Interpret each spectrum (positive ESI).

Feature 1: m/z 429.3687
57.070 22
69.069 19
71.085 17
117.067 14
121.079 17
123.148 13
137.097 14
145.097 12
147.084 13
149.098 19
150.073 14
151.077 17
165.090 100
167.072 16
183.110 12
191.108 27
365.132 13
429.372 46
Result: Tentative composition C29H49O2+. A better scan would help confirm this. Retention 26.5 min.

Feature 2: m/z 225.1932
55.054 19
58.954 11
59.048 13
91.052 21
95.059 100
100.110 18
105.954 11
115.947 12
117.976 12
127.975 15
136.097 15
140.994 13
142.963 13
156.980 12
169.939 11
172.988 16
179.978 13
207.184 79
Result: Neutral losses: H2O to 207.184. By mass alone: 136.097 C5H14NO3+, 59.048 C3H7O+. Retention 27.1 min.

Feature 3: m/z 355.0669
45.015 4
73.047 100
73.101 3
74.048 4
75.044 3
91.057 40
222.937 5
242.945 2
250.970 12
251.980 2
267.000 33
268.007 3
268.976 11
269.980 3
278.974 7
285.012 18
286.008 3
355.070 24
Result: Reads as siloxane background ion. Retention 26.8 min.

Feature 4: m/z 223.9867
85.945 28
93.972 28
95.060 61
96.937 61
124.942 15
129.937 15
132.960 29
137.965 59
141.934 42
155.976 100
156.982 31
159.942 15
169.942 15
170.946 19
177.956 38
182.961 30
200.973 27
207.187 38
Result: Reads as inorganic or metal-containing ion. A better scan would help confirm this. Retention 27.2 min.

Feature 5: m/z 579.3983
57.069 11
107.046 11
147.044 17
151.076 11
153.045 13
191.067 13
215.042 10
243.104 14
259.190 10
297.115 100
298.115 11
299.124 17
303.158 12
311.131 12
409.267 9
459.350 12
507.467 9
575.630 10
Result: By mass alone: 57.069 C4H9+. Retention 26.7 min.

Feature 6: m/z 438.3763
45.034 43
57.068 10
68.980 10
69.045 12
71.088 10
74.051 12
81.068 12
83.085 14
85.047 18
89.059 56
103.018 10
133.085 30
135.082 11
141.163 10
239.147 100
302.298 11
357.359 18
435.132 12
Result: Tentative composition C23H52NO6+. Retention 26.9 min.
Chance of each structure for C23H48O6 [M+NH4]+: 2-[2-[2-[2-(2-tridecoxyethoxy)ethoxy]ethoxy]ethoxy]ethanol, CCCCCCCCCCCCCOCCOCCOCCOCCOCCO: 0.39 | something else: 0.61
Peak assignments: 302.298 = C22H38+• | 239.147 = C10H23O6+ | 141.163 = C10H21+ | 83.085 = C6H11+ | 45.034 = C2H5O+

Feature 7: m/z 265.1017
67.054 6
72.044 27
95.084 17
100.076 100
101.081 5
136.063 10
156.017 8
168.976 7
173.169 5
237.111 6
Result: Formula candidates: C9H17N2O7+ (score 0.15, explains 56%). By mass alone: 72.044 C3H6NO+, 67.054 C5H7+. Retention 26.7 min.

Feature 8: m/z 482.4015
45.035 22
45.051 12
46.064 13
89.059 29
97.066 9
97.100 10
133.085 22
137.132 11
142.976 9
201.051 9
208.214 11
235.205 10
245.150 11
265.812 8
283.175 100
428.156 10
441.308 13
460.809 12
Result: Tentative composition C25H56NO7+. The call may need more than this one scan. Retention 26.6 min.
Chance of each structure for C25H52O7 [M+NH4]+: CCCCCCCCCCCCCOCCOCCOCCOCCOCCOCCO: 0.14 | CCCCCCCCCCCC(C)OCCOCCOCCOCCOCCOCCO (in silico): 0.05 | something else: 0.81
Peak assignments: 283.175 = C12H27O7+ | 235.205 = C16H27O+ | 137.132 = C10H17+ | 97.100 = C7H13+ | 97.066 = C6H9O+

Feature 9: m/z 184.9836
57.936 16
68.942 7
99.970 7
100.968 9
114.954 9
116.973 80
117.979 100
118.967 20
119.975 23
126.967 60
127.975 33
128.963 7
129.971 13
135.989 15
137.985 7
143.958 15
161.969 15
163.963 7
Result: Reads as inorganic or metal-containing ion. Retention 27.2 min.

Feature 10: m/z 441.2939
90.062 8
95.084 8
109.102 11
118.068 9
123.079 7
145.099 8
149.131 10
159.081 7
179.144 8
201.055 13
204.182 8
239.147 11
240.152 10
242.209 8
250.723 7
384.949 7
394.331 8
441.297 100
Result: Tentative composition C26H42NaO4+. A better scan would help confirm this. Retention 26.7 min.

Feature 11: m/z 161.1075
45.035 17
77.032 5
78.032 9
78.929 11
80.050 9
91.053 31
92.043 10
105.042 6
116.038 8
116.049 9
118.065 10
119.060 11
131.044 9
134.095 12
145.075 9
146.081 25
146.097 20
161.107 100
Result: Tentative composition C10H13N2+. Retention 26.5 min.

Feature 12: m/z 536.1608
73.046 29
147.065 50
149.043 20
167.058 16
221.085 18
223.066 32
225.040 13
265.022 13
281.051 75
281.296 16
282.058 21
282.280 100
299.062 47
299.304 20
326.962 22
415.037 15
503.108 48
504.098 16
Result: No confident match or formula. Retention 26.9 min.

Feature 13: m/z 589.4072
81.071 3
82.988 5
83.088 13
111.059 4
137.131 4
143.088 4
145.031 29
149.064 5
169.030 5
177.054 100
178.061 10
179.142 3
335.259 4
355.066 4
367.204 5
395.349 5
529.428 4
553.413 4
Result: Tentative composition C35H57O7+. A better scan would help confirm this. Retention 26.9 min.
Peak assignments: 395.349 = C25H47O3+ | 177.054 = C10H9O3+ | 137.131 = C10H17+

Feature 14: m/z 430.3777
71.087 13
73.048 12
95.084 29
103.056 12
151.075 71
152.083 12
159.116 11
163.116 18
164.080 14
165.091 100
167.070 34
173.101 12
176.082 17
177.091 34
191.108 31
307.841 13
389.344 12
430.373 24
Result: Tentative composition C29H49O2+. What was isolated is the M+1 isotope of that ion. Retention 26.6 min.

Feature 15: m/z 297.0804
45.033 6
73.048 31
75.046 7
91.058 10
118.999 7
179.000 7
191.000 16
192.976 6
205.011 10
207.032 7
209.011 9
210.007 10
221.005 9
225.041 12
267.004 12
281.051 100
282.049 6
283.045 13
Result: Tentatively Fluzinamide, CNC(=O)N1CC(Oc2cccc(C(F)(F)F)c2)C1 (C12H13F3N2O2, [M+Na]+). Retention 26.8 min.
Chance of each structure for C12H13F3N2O2 [M+Na]+: Fluzinamide, CNC(=O)N1CC(Oc2cccc(C(F)(F)F)c2)C1: 0.56 | something else: 0.44
Peak assignments: 281.051 = C11H9F3N2NaO2+ (CH4 lost) | 209.011 = C7H4F2N2NaO2+ (C5H9F lost) | 207.032 = C8H6F2N2NaO+ (C4H7FO lost) | 45.033 = C2H5O+

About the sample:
Organism: Nepenthes x ventrata
Acquired on: Bruker Daltonics maXis series
Preparation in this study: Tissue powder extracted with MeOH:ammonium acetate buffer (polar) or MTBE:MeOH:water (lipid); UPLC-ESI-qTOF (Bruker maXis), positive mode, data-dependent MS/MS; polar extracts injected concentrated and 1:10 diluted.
Extract: polar (methanol buffer)
Treatment: untreated (no prey)
Time: 72 h
Method: diluted 1:10 injection, positive mode
Material: leaf blade
Study: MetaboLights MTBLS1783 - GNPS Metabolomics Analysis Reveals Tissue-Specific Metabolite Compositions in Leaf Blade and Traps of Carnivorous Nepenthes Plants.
